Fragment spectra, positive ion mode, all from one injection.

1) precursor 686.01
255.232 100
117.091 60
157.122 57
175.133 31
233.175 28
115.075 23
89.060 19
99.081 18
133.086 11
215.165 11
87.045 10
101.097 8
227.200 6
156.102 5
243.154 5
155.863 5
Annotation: By mass alone: 133.086 C6H13O3+, 117.091 C6H13O2+, 101.097 C6H13O+, 99.081 C6H11O+, 89.060 C4H9O2+, 87.045 C4H7O2+. Commonly read as 89.060 (polyethylene glycol unit), though other structures fit. Formula: undetermined. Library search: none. Retention time: 570 s.

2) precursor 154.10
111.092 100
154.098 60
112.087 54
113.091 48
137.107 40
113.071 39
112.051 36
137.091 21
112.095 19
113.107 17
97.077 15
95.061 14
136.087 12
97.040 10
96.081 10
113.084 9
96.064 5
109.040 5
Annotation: By mass alone: 97.077 C5H9N2+, 95.061 C5H7N2+. Formula: undetermined. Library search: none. Retention time: 571 s.

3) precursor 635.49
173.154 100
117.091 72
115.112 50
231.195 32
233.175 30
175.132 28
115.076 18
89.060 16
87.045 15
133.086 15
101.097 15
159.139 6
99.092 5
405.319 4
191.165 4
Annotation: By mass alone: 159.139 C9H19O2+, 117.091 C6H13O2+, 115.112 C7H15O+, 115.076 C6H11O2+, 101.097 C6H13O+, 89.060 C4H9O2+, 87.045 C4H7O2+. Commonly read as 89.060 (polyethylene glycol unit), though other structures fit. Formula: undetermined. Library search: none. Retention time: 570 s.

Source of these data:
Source: Homo sapiens
Mass spectrometer: Q Exactive
Material: feces
Method: Q Exactive
Data set: AMG SeedGrant
